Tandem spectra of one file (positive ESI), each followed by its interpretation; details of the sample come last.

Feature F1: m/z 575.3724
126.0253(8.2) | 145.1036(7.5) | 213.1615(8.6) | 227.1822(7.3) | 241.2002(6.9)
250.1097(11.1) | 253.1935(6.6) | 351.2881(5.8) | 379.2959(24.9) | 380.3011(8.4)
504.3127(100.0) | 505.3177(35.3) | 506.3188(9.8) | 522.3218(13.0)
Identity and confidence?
Best ion formula, uncertain: C29H55N2O7S+. A better scan would help confirm this. RT = 293 s.
Candidates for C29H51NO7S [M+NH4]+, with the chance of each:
  CC(CCCC(C)C1CCC2C3C(O)CC4CC(O)CCC4(C)C3CC(O)C12C)C(=O)NCCS(=O)(=O)O: 0.25
  CC(CCC(=O)N(CCS(=O)(=O)O)C(C)C)C1CCC2C3C(O)CC4CC(O)CCC4(C)C3CC(O)C12C: 0.04
  CC(CCCC(C)C1CCC2C3C(O)CC4CC(O)CC(O)C4(C)C3CCC12C)C(=O)NCCS(=O)(=O)O: 0.04
  none of these: 0.67

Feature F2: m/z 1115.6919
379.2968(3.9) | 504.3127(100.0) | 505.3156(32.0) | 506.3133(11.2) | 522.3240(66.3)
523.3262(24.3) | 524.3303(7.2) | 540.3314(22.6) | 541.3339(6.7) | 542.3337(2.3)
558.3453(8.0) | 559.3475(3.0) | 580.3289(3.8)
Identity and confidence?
Composition C58H103N2O14S2+; not identified further. RT = 295 s

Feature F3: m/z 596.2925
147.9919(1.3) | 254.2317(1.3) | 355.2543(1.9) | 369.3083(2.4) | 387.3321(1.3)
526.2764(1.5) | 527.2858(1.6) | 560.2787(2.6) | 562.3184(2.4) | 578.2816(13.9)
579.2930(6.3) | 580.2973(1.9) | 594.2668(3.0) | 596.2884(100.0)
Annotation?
Neutral losses: H2O to 578.2816, 2 H2O to 560.2787. RT = 296 s

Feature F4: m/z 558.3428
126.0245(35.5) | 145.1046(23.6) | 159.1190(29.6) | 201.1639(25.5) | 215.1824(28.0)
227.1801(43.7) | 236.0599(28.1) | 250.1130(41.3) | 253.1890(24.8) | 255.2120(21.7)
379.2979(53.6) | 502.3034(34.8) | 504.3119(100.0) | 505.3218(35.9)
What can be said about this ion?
Tentatively CC(CCCC(C)C1CCC2C3C(O)CC4CC(O)CCC4(C)C3CC(O)C12C)C(=O)NCCS(=O)(=O)O or a related isomer (C29H51NO7S, [M+H]+). Class: Steroids and steroid derivatives. RT = 304 s.
Candidates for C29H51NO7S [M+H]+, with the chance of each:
  CC(CCCC(C)C1CCC2C3C(O)CC4CC(O)CCC4(C)C3CC(O)C12C)C(=O)NCCS(=O)(=O)O: 0.30
  none of these: 0.70

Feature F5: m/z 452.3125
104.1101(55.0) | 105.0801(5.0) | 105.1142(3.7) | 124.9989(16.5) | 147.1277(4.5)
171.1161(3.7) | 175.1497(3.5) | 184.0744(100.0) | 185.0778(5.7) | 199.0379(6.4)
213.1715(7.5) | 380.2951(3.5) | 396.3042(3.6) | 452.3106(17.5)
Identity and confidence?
A weak lead: LPC O-14:1, C22H46NO6P, [M+H]+. RT = 319 s

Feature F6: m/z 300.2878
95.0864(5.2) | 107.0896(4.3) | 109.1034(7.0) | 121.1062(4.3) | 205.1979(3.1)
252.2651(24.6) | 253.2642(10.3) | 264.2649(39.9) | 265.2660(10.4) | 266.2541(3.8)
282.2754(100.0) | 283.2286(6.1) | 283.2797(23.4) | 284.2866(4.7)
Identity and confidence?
Composition C18H38NO2+; not identified further. A better scan would help confirm this. RT = 322 s

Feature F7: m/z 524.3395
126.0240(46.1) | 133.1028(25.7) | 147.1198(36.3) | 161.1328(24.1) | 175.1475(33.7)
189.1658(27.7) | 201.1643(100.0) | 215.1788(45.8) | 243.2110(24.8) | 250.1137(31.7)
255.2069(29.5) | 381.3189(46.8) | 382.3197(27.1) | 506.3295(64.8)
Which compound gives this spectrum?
Tentatively 3alpha,7alpha-dihydroxy-5beta-cholestan-26-oyl taurine, CC(CCCC(C)C1CCC2C3C(O)CC4CC(O)CCC4(C)C3CCC12C)C(=O)NCCS(=O)(=O)O or a related isomer (C29H51NO6S, [M+H-H2O]+). RT = 325 s.
Candidates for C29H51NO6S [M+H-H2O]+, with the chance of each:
  3alpha,7alpha-dihydroxy-5beta-cholestan-26-oyl taurine, CC(CCCC(C)C1CCC2C3C(O)CC4CC(O)CCC4(C)C3CCC12C)C(=O)NCCS(=O)(=O)O: 0.41
  none of these: 0.59

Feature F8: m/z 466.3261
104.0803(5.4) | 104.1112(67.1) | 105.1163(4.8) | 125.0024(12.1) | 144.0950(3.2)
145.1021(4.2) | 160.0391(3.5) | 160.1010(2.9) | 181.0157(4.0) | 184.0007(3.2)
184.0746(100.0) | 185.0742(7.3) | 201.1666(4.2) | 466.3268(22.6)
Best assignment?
A weak lead: LPC O-15:1, C23H48NO6P, [M+H]+. RT = 330 s

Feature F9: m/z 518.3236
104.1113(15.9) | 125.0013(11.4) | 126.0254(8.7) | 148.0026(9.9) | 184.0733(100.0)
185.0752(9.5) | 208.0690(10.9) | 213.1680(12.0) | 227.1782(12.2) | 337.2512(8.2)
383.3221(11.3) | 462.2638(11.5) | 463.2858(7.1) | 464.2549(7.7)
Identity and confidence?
Best ion formula, uncertain: C26H49NO7P+. RT = 331 s

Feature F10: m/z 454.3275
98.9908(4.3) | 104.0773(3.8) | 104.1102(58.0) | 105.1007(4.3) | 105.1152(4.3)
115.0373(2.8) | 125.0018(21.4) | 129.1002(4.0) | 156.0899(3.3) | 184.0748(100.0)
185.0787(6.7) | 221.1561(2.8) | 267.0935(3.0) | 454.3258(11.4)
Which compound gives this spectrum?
Probably LPC O-14:0, C22H48NO6P, as [M+H]+. A better scan would help confirm this. RT = 332 s

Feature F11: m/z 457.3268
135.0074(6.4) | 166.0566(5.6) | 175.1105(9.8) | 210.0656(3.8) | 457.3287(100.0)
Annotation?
Best ion formula, uncertain: C29H45O4+. A better scan would help confirm this. RT = 341 s.
Candidates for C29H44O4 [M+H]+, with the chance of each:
  CC(C)=CCCC1=C2C(CC3(C)C2CC(O)C2C4(C)CCC(O)C(C)C4CCC23C)OC1=O: 0.30
  CC(C)=CCCC1=C2C(C)C(OC1=O)C1(C)C2CC(O)C2C1CCC1C(C)C(O)CCC12C: 0.03
  none of these: 0.67

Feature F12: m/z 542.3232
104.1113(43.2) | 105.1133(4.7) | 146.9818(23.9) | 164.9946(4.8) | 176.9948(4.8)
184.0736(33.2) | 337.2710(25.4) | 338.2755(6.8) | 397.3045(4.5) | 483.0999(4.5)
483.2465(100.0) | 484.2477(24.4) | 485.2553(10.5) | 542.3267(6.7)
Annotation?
Ion C26H50NNaO7P+, likely [M+Na]+ of C26H50NO7P; structure open. RT = 344 s

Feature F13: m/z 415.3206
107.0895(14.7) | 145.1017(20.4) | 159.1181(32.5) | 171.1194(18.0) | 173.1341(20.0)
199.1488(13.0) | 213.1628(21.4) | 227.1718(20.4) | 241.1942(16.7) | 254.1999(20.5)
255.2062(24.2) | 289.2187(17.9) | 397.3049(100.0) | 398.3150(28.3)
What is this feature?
Composition C27H43O3+; not identified further. RT = 345 s

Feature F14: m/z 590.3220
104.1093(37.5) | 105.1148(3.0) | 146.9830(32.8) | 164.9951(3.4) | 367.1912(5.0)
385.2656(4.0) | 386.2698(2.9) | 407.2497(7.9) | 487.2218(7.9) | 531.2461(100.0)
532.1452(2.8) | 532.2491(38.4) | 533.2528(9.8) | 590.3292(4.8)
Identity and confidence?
A weak lead: LPC 22:6, C30H50NO7P, [M+Na]+. RT = 347 s

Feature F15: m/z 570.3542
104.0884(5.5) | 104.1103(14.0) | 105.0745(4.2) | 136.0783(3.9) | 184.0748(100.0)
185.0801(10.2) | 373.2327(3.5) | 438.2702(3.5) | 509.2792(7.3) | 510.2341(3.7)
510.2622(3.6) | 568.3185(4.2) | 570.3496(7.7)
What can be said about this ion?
Ion C30H53NO7P+, likely [M+H]+ of C30H52NO7P; structure open. Class: Glycerophospholipids. RT = 358 s

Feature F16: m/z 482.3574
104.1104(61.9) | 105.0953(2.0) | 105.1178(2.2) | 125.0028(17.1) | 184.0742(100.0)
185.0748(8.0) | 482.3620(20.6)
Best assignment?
Probably LPC O-16:0, C24H52NO6P, as [M+H]+. RT = 359 s

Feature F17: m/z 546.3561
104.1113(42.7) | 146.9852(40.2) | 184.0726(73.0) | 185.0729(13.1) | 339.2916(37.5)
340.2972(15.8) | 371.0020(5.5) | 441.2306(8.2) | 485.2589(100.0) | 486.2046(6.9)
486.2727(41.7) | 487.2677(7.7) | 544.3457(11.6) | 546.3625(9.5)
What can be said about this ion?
Ion C28H53NO7P+, likely [M+H]+ of C28H52NO7P; structure open. RT = 360 s

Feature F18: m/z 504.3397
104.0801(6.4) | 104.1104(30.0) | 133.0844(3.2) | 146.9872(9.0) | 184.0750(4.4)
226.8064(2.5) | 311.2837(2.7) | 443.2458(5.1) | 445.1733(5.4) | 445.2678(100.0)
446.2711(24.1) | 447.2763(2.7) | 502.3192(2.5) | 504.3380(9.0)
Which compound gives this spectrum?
A weak lead: LPC O-16:0, C24H52NO6P, [M+Na]+. RT = 362 s

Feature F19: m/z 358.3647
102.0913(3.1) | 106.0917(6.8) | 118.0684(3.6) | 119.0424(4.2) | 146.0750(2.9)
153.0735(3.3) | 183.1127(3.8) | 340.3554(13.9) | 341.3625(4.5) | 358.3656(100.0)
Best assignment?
Composition C22H48NO2+; not identified further. A better scan would help confirm this. RT = 366 s

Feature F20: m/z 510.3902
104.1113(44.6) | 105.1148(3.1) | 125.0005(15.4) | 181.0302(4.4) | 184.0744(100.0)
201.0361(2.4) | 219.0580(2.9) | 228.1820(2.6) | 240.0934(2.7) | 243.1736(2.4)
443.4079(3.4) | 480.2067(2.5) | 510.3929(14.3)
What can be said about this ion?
Probably LPC O-18:0, C26H56NO6P, as [M+H]+. RT = 394 s

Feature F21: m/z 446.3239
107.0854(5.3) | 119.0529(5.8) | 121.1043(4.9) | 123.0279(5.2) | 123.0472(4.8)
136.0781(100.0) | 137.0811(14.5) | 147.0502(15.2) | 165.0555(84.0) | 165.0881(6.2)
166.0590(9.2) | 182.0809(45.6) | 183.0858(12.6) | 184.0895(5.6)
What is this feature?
Composition C27H44NO4+; not identified further. A better scan would help confirm this. RT = 416 s

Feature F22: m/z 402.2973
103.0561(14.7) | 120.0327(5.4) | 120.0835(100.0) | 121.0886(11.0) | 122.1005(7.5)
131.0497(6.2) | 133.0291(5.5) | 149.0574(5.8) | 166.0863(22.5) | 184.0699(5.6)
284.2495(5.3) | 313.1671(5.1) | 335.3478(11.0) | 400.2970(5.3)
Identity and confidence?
Composition C25H40NO3+; not identified further. A better scan would help confirm this. Much of the strong signal is not assigned to this ion. RT = 425 s

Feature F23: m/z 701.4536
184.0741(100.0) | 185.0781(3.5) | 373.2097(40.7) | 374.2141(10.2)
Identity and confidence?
Best ion formula, uncertain: C35H68NNaO9P+. What was isolated is the M+1 isotope of that ion. RT = 429 s

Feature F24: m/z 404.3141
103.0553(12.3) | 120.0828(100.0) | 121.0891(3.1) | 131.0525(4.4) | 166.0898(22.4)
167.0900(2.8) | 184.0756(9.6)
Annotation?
Likely Phe-C16:0, CCCCCCCCCCCCCCCC(=O)NC(Cc1ccccc1)C(=O)O or a close isomer (C25H41NO3, [M+H]+). RT = 446 s.
Candidates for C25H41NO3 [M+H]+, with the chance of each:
  Phe-C16:0, CCCCCCCCCCCCCCCC(=O)NC(Cc1ccccc1)C(=O)O: 0.82
  none of these: 0.18

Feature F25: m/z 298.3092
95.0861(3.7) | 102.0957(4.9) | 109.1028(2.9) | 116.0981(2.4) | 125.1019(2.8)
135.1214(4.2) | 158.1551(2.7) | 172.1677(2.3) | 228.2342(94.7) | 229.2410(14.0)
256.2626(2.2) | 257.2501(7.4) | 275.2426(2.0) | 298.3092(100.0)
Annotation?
Best ion formula, uncertain: C19H40NO+. A better scan would help confirm this. RT = 450 s

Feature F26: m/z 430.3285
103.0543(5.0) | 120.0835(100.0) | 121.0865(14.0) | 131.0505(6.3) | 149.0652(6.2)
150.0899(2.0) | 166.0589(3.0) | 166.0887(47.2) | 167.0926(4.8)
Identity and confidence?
Composition C27H44NO3+; not identified further. A better scan would help confirm this. Much of the strong signal is not assigned to this ion. RT = 452 s

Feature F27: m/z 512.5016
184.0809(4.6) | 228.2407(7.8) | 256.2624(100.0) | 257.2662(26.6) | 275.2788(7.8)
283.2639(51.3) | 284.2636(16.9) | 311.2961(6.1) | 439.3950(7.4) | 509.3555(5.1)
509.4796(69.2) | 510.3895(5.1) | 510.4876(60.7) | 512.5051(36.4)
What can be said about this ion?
Best ion formula, uncertain: C32H66NO3+. RT = 452 s

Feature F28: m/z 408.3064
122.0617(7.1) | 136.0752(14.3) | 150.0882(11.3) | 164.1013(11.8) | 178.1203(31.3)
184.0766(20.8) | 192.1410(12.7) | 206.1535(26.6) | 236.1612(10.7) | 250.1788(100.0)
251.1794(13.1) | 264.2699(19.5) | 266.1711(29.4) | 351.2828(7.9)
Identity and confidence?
Best ion formula, uncertain: C24H42NO4+. A better scan would help confirm this. RT = 453 s

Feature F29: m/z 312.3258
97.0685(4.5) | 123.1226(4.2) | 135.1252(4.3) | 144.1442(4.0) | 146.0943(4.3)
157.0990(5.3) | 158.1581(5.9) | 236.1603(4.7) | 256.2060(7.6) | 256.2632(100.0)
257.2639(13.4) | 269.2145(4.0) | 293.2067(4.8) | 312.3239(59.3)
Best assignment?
Best ion formula, uncertain: C20H42NO+. RT = 470 s

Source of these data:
Source given for the study: animalia
Mass spectrometer: maXis
Preparation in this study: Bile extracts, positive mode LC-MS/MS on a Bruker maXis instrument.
Material: bile
Method: positive mode LC-MS/MS, maXis
Data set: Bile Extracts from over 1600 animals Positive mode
